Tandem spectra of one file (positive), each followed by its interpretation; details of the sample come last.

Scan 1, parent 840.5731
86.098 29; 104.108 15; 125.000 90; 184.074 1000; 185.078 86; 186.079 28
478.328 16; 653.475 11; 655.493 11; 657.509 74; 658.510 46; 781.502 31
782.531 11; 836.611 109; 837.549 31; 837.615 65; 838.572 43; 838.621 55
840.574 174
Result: Tentative composition C46H83NO10P+. tR 11.4 min.
Peak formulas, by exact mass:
- 840.574 = precursor
- 184.074 = C5H15NO4P+
- 125.000 = C2H6O4P+
Chance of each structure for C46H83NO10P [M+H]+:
- CCCCCC=CCC1OC1CCCCCCCC(=O)OC(COC(=O)CCCCCCCCCCc1oc(CCC)c(C)c1C)COP(=O)(O)OCC[N+](C)(C)C 0.04
- CCCCCC=CCC1OC1CCCCCCCC(=O)OC(COC(=O)CCCCCCCCc1oc(CCCCC)c(C)c1C)COP(=O)(O)OCC[N+](C)(C)C 0.04
- CCCCCC=CCC1OC1CCCCCCCC(=O)OCC(COP(=O)(O)OCC[N+](C)(C)C)OC(=O)CCCCCCCCCCc1oc(CCC)c(C)c1C 0.04
- CCCCCC1OC1CC=CCCCCCCCC(=O)OCC(COP(=O)(O)OCC[N+](C)(C)C)OC(=O)CCCCCCCCCCc1oc(CCC)c(C)c1C 0.03
- something else 0.85

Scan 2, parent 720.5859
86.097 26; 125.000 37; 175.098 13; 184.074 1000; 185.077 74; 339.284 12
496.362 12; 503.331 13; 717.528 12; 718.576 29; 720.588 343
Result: Probably PC O-32:0, C40H82NO7P, as [M+H]+. A better scan would help confirm this. tR 12.7 min.
Peak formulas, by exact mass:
- 720.588 = precursor
- 184.074 = C5H15NO4P+

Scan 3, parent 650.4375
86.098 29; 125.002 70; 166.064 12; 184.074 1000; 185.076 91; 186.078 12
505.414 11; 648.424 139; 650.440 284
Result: A weak lead: PC 25:1;O, C33H64NO9P, [M+H]+. tR 10.0 min.
Peak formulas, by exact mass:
- 650.440 = precursor
- 184.074 = C5H15NO4P+
- 125.002 = C2H6O4P+

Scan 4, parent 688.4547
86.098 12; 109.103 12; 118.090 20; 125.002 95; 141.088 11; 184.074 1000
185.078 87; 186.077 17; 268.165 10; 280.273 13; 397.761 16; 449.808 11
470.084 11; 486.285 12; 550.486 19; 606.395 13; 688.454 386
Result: Tentative composition C36H67NO9P+. tR 10.9 min.
Peak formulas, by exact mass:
- 688.454 = precursor
- 184.074 = C5H15NO4P+

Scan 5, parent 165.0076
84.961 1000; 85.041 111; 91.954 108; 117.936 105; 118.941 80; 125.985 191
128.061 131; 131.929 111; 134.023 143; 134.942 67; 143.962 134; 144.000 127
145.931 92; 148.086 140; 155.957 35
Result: Reads as inorganic or metal-containing ion. tR 13.8 min.

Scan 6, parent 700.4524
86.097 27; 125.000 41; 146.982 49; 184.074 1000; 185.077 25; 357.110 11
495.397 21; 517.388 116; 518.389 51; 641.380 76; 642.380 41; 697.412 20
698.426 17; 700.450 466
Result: Tentative composition C35H68NNaO9P+. tR 10.5 min.
Peak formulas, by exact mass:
- 700.450 = precursor
- 642.380 = C31H58NNaO9P+ loss of C4H10
- 641.380 = C32H59NaO9P+ loss of C3H9N
- 517.388 = C30H54NaO5+
- 146.982 = C2H5NaO4P+

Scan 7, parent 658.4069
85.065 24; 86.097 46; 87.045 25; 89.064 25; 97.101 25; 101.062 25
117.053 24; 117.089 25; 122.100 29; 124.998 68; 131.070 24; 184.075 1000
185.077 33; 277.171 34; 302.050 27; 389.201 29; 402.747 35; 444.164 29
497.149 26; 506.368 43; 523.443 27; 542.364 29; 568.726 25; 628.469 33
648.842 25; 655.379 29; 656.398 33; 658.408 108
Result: Tentative composition C34H61NO9P+. tR 10.1 min.
Peak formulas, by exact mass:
- 658.408 = precursor
- 506.368 = C33H48NO3+
- 184.075 = C5H15NO4P+
- 86.097 = C5H12N+

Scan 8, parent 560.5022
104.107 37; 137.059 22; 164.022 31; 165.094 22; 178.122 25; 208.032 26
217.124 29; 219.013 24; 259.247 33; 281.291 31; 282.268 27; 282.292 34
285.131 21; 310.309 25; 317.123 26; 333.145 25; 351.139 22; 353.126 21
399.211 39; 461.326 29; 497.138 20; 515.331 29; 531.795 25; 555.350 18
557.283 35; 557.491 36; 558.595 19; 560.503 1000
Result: Ion formula C34H67NNaO3+; adduct and structure open. This ion alone may not settle the call. tR 12.9 min.

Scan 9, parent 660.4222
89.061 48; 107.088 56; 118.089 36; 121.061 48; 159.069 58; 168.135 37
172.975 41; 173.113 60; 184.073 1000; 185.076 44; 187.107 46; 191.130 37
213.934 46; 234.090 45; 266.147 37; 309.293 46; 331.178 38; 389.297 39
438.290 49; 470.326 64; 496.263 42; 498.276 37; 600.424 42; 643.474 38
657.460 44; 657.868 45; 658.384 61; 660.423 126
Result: Tentative composition C34H63NO9P+. tR 10.6 min.
Peak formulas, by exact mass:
- 660.423 = precursor
- 470.326 = C22H49NO7P+
- 438.290 = C24H40NO6+
- 234.090 = C9H17NO4P+
- 184.073 = C9H12O4+•

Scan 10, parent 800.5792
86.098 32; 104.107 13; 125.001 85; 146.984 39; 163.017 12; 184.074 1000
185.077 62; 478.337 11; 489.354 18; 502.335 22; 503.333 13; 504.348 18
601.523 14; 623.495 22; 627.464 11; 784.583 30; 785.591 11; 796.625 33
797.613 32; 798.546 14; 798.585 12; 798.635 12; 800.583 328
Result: Tentative composition C44H83NO9P+. tR 13.2 min.
Peak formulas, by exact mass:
- 800.583 = precursor
- 184.074 = C5H15NO4P+
- 125.001 = C2H6O4P+

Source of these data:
Source: Mus musculus
MS platform: maXis 4G
Dose: undiluted
Extract: methanol
Setting: specific-pathogen-free
Material: portal vein blood plasma
Dataset: GF vs SPF murine portal peripheral blood
Accession: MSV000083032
